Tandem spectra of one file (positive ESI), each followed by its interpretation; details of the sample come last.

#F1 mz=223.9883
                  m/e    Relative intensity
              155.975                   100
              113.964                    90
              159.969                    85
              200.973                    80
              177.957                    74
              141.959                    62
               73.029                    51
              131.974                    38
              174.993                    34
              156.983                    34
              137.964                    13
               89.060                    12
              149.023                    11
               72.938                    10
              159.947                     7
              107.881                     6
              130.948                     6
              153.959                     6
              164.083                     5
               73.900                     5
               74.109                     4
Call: Reads as inorganic or metal-containing ion. Retention 237 s.

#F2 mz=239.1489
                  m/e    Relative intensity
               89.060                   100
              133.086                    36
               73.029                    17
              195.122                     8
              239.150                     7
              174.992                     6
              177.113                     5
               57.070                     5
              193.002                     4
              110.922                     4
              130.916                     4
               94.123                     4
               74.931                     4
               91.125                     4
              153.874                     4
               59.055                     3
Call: [M+H]+ of C10H22O6, probably pentaethylene glycol, OCCOCCOCCOCCOCCO. Retention 240 s.
Possible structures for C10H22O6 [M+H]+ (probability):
- pentaethylene glycol, OCCOCCOCCOCCOCCO 85%
- not listed 15%
Fragment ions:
- 57.070 C4H9+
- 73.029 C3H5O2+
- 89.060 C4H9O2+ (*CCOCCO)
- 133.086 C6H13O3+ (*CCOCCOCCO)
- 177.113 C8H17O4+ (*CCOCCOCCOCCO)
- 195.122 C8H19O5+
- 239.150 C10H23O6+ (precursor)

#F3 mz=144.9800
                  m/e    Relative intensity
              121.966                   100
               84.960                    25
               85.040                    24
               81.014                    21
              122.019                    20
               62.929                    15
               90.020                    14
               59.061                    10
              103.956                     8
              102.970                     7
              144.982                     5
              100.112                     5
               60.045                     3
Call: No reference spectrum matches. Formula: undetermined. Losses from the precursor: C2H4O2 to 84.960. Retention 236 s.

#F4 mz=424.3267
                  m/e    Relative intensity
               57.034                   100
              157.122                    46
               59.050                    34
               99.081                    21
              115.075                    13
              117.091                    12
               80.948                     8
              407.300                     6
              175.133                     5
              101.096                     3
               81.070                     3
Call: [M+NH4]+ of C21H42O7; best candidate, uncertain: C=CCOCC(C)OCC(C)OCC(C)OCC(C)OCC(C)OCC(C)O. Class: Organooxygen compounds. Retention 222 s.
Possible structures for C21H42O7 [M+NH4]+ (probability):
- C=CCOCC(C)OCC(C)OCC(C)OCC(C)OCC(C)OCC(C)O 61%
- C=CCOC(C)COC(C)COC(C)COC(C)COC(C)COC(C)CO (in silico) 3%
- not listed 36%
Fragment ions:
- 57.034 C3H5O+
- 59.050 C3H7O+
- 99.081 C6H11O+
- 115.075 C6H11O2+
- 117.091 C6H13O2+
- 157.122 C9H17O2+
- 175.133 C9H19O3+
- 407.300 C21H43O7+

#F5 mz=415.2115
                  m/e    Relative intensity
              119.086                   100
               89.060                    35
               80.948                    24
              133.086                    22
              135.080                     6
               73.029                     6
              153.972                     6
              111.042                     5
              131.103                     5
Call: Composition C24H31O6+; not identified further. A better scan would help confirm this. Retention 223 s.
Fragment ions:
- 73.029 C3H5O2+
- 119.086 C9H11+
- 135.080 C9H11O+

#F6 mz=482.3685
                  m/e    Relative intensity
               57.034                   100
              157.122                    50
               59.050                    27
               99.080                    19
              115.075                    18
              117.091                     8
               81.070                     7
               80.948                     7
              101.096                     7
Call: Likely formula C24H48O8 ([M+NH4]+, ion C24H52NO8+). Class: Organooxygen compounds. Retention 238 s.
Possible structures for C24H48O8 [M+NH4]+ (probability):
- C=CCOCC(C)OCC(C)OCC(C)OCC(C)OCC(C)OCC(C)OCC(C)O (in silico) 22%
- not listed 78%
Fragment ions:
- 57.034 C3H5O+
- 59.050 C3H7O+
- 81.070 C6H9+
- 99.080 C6H11O+
- 101.096 C6H13O+
- 115.075 C6H11O2+
- 117.091 C6H13O2+
- 157.122 C9H17O2+

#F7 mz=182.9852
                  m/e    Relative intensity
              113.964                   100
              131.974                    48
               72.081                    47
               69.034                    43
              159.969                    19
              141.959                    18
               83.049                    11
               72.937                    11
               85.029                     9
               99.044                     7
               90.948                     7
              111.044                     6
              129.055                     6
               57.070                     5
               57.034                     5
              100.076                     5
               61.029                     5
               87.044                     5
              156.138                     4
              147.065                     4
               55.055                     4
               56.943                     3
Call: Reads as iron adduct ion (FeC5H7N2O2+). Retention 233 s.

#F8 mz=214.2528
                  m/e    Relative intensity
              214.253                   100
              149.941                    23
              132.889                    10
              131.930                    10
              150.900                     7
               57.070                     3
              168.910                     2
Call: Tentative composition C14H32N+. Retention 235 s.

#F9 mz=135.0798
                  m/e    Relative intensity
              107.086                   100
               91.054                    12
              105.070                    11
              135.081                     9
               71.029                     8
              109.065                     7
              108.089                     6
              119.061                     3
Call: Likely formula C9H10O ([M+H]+, ion C9H11O+). Class: Benzene and substituted derivatives. Retention 231 s.
Possible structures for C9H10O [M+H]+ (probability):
- 3,4-Dimethylbenzaldehyde, Cc1ccc(C=O)cc1C 15%
- 2,4-Dimethylbenzaldehyde, Cc1ccc(C=O)c(C)c1 7%
- 3,5-Dimethylbenzaldehyde, Cc1cc(C)cc(C=O)c1 4%
- not listed 74%
Fragment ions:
- 91.054 C7H7+
- 105.070 C8H9+
- 107.086 C8H11+
- 109.065 C7H9O+
- 135.081 C9H11O+ (precursor)

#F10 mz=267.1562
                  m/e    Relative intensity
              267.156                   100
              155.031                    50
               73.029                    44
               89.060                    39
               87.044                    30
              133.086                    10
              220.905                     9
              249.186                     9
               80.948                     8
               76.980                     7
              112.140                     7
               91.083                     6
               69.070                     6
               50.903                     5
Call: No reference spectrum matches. Formula: undetermined. By mass alone: 133.086 C6H13O3+, 89.060 C4H9O2+, 87.044 C4H7O2+, 73.029 C3H5O2+, 69.070 C5H9+. Retention 225 s.

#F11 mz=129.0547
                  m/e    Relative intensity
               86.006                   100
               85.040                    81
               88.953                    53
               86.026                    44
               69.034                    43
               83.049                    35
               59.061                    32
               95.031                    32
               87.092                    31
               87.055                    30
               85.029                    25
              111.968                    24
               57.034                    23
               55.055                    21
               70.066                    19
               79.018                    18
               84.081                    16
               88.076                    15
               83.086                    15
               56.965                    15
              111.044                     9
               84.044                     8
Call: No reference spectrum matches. Formula: undetermined. Losses from the precursor: CH2O2 to 83.049, C2H4O2 to 69.034, C2H2O3 to 55.055. By mass alone: 111.044 C6H7O2+, 87.055 C3H7N2O+, 85.040 C3H5N2O+, 85.029 C4H5O2+, 84.044 C4H6NO+, 83.049 C5H7O+, 69.034 C4H5O+, 59.061 C2H7N2+, 57.034 C3H5O+, 55.055 C4H7+. Retention 224 s.

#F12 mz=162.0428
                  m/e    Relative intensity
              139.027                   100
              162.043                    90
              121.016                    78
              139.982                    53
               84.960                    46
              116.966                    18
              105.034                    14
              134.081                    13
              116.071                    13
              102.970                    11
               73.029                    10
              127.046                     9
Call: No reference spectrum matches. Formula: undetermined. Losses from the precursor: C3H9N to 102.970. Retention 237 s.

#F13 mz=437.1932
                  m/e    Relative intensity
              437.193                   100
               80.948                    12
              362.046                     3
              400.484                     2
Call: Tentative composition C24H30NaO6+. A better scan would help confirm this. Retention 235 s.

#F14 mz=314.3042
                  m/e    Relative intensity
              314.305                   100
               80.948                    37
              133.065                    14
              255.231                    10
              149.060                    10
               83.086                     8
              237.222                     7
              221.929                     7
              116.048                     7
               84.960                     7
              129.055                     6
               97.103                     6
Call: Tentative composition C19H40NO2+. A better scan would help confirm this. Retention 229 s.

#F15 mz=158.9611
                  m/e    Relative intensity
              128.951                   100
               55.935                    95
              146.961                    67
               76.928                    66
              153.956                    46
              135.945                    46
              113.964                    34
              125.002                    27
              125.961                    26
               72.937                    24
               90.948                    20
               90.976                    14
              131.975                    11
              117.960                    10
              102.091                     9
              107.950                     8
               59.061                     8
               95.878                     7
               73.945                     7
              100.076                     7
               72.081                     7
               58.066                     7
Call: Reads as inorganic or metal-containing ion. Retention 239 s.

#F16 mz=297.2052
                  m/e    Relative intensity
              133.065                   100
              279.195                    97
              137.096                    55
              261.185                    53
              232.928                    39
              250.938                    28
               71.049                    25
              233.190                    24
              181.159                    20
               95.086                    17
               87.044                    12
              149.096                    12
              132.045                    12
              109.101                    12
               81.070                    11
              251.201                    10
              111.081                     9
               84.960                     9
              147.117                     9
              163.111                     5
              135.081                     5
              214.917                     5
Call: Composition C17H29O4+; not identified further. A better scan would help confirm this. Retention 227 s.
Fragment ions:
- 71.049 C4H7O+
- 81.070 C6H9+
- 87.044 C4H7O2+
- 95.086 C7H11+
- 109.101 C8H13+
- 111.081 C7H11O+
- 133.065 C9H9O+
- 135.081 C9H11O+
- 137.096 C9H13O+
- 147.117 C11H15+
- 149.096 C10H13O+
- 163.111 C11H15O+
- 181.159 C12H21O+
- 233.190 C16H25O+
- 251.201 C16H27O2+
- 261.185 C17H25O2+
- 279.195 C17H27O3+

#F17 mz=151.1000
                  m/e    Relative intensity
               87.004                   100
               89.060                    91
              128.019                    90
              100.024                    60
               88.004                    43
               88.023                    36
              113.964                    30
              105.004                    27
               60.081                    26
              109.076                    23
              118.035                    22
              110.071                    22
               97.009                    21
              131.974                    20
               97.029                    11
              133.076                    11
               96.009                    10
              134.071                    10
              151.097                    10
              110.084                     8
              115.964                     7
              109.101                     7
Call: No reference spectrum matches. Formula: undetermined. By mass alone: 109.101 C8H13+, 60.081 C3H10N+. Retention 228 s.

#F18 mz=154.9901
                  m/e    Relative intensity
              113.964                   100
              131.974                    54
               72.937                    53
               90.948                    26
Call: Reads as inorganic or metal-containing ion. Retention 223 s.

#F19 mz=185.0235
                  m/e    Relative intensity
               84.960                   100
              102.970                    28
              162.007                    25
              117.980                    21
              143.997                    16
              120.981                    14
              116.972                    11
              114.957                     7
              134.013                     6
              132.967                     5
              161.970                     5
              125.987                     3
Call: Reads as inorganic or metal-containing ion. Retention 226 s.

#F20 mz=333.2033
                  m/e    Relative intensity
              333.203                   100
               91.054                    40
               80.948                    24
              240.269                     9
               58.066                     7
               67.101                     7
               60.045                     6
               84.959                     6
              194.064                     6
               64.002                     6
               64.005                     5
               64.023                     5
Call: Tentative composition C18H30NaO4+. A better scan would help confirm this. Retention 234 s.

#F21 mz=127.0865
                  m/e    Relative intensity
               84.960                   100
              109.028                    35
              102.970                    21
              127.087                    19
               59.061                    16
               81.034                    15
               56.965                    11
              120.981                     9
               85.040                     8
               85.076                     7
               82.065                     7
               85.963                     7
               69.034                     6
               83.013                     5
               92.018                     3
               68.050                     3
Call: Likely formula C6H10N2O ([M+H]+, ion C6H11N2O+). Much of the strong signal is not assigned to this ion. Retention 238 s.

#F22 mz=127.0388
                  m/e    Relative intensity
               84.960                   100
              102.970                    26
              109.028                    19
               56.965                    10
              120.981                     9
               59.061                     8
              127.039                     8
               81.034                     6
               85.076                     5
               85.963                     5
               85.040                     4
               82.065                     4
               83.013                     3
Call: Tentative composition C6H7O3+. Much of the strong signal is not assigned to this ion. Retention 238 s.

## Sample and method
Source given for the study: environmental samples
Instrument: Q Exactive
Preparation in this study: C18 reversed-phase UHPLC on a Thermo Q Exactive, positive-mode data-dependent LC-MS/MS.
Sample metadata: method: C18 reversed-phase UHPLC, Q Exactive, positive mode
Data set: EMP 500 Metabolomics
